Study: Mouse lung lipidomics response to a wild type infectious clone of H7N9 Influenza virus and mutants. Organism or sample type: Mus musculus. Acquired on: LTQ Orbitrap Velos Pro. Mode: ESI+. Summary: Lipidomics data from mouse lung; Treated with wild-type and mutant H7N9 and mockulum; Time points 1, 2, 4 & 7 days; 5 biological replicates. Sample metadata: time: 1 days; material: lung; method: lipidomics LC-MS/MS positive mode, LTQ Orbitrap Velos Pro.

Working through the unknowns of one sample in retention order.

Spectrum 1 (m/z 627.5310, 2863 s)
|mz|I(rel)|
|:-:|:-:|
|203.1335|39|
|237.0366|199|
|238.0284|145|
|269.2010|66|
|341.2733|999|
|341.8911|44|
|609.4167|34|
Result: Composition C41H71O4+; not identified further. A better scan would help confirm this. Much of the strong signal is not assigned to this ion.

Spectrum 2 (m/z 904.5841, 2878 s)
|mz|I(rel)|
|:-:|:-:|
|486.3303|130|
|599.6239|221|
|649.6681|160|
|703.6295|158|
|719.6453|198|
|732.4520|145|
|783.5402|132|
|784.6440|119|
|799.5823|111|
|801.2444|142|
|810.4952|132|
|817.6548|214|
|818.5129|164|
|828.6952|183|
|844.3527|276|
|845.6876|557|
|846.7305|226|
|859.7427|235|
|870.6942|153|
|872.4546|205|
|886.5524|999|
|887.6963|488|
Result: A weak lead: PI 38:4, C47H83O13P, [M+NH4]+.

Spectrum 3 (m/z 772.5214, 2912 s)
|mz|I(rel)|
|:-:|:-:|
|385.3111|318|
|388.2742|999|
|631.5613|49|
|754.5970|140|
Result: Composition C45H75NO7P+; not identified further. Likely class: Glycerophospholipids. A better scan would help confirm this. Confidence 0.97.

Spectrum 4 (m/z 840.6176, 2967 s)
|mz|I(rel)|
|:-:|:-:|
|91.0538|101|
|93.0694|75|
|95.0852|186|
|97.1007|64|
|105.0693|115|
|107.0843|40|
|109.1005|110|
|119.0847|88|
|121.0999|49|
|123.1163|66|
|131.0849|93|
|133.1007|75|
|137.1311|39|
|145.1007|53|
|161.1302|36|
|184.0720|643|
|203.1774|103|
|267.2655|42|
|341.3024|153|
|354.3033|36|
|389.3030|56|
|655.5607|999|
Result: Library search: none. No confident formula. Small ions: 145.1007 C11H13+, 133.1007 C10H13+, 131.0849 C10H11+, 123.1163 C9H15+, 119.0847 C9H11+, 109.1005 C8H13+, 105.0693 C8H9+, 97.1007 C7H13+, 95.0852 C7H11+, 93.0694 C7H9+, 91.0538 C7H7+.

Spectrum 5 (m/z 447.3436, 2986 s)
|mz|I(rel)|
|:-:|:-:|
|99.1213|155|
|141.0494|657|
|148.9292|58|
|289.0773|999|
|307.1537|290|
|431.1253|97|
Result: Tentative composition C28H47O4+. Much of the strong signal is not assigned to this ion.

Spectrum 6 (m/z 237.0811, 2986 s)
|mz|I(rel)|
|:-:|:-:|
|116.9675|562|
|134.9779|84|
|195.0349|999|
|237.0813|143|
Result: Probably not a sample metabolite as such: calcium adduct ion, CaC8H21O3S+. Confidence 0.93.

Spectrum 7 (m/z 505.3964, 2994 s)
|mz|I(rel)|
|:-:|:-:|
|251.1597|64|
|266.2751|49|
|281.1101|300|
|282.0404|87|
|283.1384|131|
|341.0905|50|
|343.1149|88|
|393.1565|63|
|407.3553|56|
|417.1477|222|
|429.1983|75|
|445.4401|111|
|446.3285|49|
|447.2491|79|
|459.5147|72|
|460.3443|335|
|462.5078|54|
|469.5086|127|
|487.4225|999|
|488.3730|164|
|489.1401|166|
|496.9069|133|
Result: Tentative composition C30H53N2O4+. A better scan would help confirm this. Much of the strong signal is not assigned to this ion.

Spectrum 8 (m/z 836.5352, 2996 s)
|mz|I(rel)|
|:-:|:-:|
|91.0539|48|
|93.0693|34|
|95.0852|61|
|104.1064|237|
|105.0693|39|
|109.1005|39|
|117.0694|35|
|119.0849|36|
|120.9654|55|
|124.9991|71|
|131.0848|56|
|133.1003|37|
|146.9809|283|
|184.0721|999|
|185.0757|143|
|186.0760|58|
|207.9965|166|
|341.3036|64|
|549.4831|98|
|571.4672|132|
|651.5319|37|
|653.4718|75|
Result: A weak lead: PS 40:6, C46H78NO10P, [M+H]+. A better scan would help confirm this. Confidence 0.56.
Peak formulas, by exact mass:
m/z 571.4672 C37H63O4+
m/z 549.4831 C35H65O4+
m/z 341.3036 C21H41O3+
m/z 184.0721 C5H15NO4P+
m/z 131.0848 C10H11+
m/z 124.9991 C2H6O4P+
m/z 104.1064 C5H14NO+
m/z 95.0852 C7H11+
m/z 91.0539 C7H7+

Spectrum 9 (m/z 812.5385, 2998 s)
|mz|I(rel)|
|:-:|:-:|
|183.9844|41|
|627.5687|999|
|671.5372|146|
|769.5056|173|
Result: Tentative composition C44H79NO10P+. Confidence 0.51.
Peak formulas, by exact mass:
m/z 627.5687 C42H75O3+

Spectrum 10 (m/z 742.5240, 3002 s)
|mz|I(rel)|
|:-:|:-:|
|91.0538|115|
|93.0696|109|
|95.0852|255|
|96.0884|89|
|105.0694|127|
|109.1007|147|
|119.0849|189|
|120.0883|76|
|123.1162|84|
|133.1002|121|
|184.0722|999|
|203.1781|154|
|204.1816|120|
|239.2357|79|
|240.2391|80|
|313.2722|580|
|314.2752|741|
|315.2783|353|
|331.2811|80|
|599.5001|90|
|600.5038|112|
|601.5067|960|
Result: Tentative composition C41H75NO8P+. The selected precursor is its M+2 isotope peak. Confidence 0.57.

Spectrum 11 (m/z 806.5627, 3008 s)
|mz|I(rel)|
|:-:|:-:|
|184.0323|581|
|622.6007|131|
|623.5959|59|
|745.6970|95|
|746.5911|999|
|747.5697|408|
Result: Tentative composition C46H81NO8P+.

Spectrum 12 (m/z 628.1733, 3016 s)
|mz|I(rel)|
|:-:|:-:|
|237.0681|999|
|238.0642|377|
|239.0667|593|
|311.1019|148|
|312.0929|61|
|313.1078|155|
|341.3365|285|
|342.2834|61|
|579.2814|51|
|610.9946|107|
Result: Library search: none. No confident formula.

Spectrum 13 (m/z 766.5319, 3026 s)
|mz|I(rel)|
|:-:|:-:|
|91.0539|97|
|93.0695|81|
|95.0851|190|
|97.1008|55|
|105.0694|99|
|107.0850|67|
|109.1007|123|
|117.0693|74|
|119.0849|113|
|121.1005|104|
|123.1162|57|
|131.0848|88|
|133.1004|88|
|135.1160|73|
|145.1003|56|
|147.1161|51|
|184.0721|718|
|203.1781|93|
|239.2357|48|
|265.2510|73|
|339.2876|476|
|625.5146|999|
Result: Composition C43H77NO8P+; not identified further. Likely class: Glycerophospholipids. Confidence 1.00.
Peak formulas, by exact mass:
m/z 339.2876 C21H39O3+
m/z 265.2510 C18H33O+
m/z 239.2357 C16H31O+
m/z 203.1781 C15H23+
m/z 184.0721 C5H15NO4P+
m/z 147.1161 C11H15+
m/z 145.1003 C11H13+
m/z 135.1160 C10H15+
m/z 133.1004 C10H13+
m/z 131.0848 C10H11+
m/z 123.1162 C9H15+
m/z 121.1005 C9H13+
m/z 119.0849 C9H11+
m/z 117.0693 C9H9+
m/z 109.1007 C8H13+
m/z 107.0850 C8H11+
m/z 105.0694 C8H9+
m/z 97.1008 C7H13+
m/z 95.0851 C7H11+
m/z 93.0695 C7H9+
m/z 91.0539 C7H7+

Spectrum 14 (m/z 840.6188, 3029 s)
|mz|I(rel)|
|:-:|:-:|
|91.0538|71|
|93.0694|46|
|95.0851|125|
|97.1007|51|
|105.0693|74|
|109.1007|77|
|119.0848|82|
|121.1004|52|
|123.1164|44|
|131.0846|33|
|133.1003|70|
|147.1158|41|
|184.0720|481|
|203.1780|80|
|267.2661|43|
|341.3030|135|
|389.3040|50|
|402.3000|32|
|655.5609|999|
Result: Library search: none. No confident formula. Small ions: 133.1003 C10H13+, 121.1004 C9H13+, 119.0848 C9H11+, 109.1007 C8H13+, 105.0693 C8H9+, 97.1007 C7H13+, 95.0851 C7H11+, 91.0538 C7H7+.

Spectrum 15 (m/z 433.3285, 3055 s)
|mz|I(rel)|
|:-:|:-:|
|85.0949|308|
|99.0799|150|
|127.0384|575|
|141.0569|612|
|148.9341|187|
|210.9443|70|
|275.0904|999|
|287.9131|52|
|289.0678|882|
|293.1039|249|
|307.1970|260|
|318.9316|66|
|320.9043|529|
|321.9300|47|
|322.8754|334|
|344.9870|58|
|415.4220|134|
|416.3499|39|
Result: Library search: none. No confident formula. Small ions: 127.0384 C6H7O3+, 99.0799 C6H11O+.
